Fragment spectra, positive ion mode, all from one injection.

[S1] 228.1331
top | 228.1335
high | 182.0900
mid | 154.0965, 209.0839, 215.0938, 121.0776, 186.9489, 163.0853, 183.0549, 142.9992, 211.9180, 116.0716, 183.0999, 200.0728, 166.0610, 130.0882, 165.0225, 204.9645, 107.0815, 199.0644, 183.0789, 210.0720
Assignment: Ion formula probably C10H18N3O3+. The call may need more than this one scan. RT = 77 s

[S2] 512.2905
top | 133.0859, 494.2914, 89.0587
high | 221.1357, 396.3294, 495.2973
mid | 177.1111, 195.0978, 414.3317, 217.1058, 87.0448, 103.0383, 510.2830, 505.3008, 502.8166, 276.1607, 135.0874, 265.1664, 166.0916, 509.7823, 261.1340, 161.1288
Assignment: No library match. No formula scored well. Small ions: 133.0859 C6H13O3+, 103.0383 C4H7O3+, 89.0587 C4H9O2+, 87.0448 C4H7O2+. Often a marker: 133.0859 (polyethylene glycol unit), 89.0587 (polyethylene glycol unit); isomers are possible. RT = 206 s

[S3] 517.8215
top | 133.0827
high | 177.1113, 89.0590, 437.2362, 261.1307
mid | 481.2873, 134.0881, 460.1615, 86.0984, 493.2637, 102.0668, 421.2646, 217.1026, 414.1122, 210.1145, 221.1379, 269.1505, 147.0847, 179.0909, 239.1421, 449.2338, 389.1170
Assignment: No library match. No formula scored well. Small ions: 89.0590 C4H9O2+. Often a marker: 89.0590 (polyethylene glycol unit); isomers are possible. RT = 198 s

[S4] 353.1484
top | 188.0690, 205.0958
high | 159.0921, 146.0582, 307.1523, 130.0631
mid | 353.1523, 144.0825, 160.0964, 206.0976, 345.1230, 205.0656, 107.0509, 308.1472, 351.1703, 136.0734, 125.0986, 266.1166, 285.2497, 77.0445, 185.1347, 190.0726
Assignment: Ion formula probably C20H21N2O4+. RT = 212 s

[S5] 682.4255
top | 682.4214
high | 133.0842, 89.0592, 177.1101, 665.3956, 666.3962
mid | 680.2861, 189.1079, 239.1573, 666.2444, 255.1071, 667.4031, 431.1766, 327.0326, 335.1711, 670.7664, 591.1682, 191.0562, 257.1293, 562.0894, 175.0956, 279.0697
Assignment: Ion formula probably C29H64NO16+. A better scan would help confirm this. RT = 173 s

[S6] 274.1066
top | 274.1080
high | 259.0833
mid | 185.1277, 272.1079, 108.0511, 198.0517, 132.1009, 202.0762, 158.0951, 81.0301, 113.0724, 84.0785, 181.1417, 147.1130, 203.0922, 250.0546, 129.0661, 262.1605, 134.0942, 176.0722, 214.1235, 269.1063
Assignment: Ion formula probably C15H16NO4+. A better scan would help confirm this. RT = 60 s

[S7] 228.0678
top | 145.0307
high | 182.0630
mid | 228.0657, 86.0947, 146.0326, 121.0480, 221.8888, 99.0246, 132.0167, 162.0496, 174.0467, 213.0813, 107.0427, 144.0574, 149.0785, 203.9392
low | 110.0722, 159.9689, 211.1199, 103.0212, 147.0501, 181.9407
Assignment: Ion formula probably C10H14NO3S+. The call may need more than this one scan. Estimated probability 0.71. RT = 163 s.
Annotated peaks: 103.0212 C4H7OS+ | 145.0307 C6H9O2S+ (C4H5NO lost) | 182.0630 C9H12NOS+ (CH2O2 lost) | 228.0657 C10H14NO3S+ precursor

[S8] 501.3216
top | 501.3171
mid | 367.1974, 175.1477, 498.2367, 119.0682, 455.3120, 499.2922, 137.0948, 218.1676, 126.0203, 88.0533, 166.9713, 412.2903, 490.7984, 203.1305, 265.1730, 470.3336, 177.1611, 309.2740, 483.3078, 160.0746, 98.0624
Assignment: Ion formula probably C30H45O6+. A better scan would help confirm this. RT = 315 s

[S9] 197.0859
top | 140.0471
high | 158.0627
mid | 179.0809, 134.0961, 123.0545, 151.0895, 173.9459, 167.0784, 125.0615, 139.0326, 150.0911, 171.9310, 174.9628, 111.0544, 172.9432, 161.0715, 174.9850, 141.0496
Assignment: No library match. No formula scored well. Small ions: 134.0961 C9H12N+. RT = 81 s

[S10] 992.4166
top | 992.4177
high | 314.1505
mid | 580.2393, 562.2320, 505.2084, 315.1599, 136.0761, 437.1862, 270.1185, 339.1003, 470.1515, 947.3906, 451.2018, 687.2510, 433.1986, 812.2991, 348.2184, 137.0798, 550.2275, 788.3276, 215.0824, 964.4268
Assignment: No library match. No formula scored well. Mass differences fit CH3NO to 947.3906. Small ions: 136.0761 C8H10NO+. Often a marker: 136.0761 (tyrosine immonium); isomers are possible. RT = 210 s

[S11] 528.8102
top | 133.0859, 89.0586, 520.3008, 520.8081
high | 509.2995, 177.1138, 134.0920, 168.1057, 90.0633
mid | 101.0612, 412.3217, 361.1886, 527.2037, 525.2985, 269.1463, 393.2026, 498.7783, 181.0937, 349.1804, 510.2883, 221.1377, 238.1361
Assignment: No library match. No formula scored well. Small ions: 133.0859 C6H13O3+, 89.0586 C4H9O2+. Often a marker: 133.0859 (polyethylene glycol unit), 89.0586 (polyethylene glycol unit); isomers are possible. RT = 198 s

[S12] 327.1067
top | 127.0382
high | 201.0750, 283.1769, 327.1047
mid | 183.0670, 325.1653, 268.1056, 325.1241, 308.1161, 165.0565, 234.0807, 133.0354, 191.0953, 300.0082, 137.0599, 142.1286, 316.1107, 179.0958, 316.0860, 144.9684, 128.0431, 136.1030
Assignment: Ion formula probably C15H19O8+. RT = 125 s

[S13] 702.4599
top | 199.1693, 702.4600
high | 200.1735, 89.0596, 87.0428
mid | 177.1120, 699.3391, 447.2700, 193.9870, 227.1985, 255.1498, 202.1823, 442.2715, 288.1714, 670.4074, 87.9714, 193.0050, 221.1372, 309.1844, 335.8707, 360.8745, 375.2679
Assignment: Ion formula probably C33H68NO14+. A better scan would help confirm this. Estimated probability 0.77. RT = 360 s.
Annotated peaks: 89.0596 C4H9O2+ | 177.1120 C8H17O4+ | 199.1693 C12H23O2+ | 221.1372 C10H21O5+ | 309.1844 C21H25O2+ | 375.2679 C27H35O+ | 702.4600 C33H68NO14+ precursor

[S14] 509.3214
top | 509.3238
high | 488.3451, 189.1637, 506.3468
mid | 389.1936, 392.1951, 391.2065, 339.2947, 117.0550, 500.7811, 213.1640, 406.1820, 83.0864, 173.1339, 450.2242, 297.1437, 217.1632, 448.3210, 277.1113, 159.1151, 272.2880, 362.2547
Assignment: Ion formula probably C30H46NaO5+. Another ion of the same compound would help confirm this. RT = 318 s

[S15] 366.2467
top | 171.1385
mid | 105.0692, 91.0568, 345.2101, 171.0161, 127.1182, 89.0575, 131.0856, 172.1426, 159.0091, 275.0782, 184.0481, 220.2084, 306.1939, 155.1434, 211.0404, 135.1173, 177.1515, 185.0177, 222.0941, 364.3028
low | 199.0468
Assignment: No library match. Tentative formulas, best first: C21H36NO2S+ (score 0.18, explains 48%); C17H36NO7+ (score 0.10, explains 43%). Small ions: 171.1385 C10H19O2+, 155.1434 C10H19O+, 135.1173 C10H15+, 131.0856 C10H11+, 105.0692 C8H9+. RT = 326 s

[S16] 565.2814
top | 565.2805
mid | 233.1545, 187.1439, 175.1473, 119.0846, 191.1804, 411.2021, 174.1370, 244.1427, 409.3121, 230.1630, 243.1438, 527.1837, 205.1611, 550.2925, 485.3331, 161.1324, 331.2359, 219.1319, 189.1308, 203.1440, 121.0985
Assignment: Ion formula probably C30H45O8S+. A better scan would help confirm this. RT = 265 s

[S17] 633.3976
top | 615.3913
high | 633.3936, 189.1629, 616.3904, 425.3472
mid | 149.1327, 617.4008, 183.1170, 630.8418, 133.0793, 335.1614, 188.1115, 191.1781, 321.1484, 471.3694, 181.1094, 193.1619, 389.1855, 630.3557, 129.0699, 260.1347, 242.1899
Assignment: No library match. No formula scored well. Small ions: 149.1327 C11H17+, 129.0699 C10H9+. RT = 308 s

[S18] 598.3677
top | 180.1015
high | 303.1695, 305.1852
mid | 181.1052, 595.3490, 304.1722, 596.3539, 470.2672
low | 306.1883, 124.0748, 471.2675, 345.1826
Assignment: Tentatively Stercobilinogen, CCC1C(=O)NC(Cc2[nH]c(Cc3[nH]c(CC4NC(=O)C(C)C4CC)c(C)c3CCC(=O)O)c(CCC(=O)O)c2C)C1C (C33H48N4O6, [M+H]+). The selected precursor is its M+1 isotope peak. Estimated probability 0.67. RT = 286 s

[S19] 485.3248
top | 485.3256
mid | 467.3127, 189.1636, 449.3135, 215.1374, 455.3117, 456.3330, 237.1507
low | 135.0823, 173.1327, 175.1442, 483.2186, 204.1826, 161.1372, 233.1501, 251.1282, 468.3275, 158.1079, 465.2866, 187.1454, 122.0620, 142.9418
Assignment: Ion formula probably C30H45O5+. RT = 267 s

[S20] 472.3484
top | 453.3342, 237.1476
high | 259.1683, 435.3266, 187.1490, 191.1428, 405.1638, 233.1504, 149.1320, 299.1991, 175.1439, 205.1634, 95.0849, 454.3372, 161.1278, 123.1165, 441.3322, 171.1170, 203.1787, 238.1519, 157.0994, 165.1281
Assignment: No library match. No formula scored well. Small ions: 171.1170 C13H15+, 165.1281 C11H17O+, 149.1320 C11H17+, 123.1165 C9H15+, 95.0849 C7H11+. RT = 330 s

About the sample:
Organism: Homo sapiens
Instrument: maXis impact HD
Preparation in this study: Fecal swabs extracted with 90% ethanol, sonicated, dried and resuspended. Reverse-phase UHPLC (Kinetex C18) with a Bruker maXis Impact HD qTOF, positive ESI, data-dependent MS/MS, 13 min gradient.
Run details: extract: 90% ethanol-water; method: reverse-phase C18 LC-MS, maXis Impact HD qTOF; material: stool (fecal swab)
Study: American Gut Phase 1 - Metabolomics
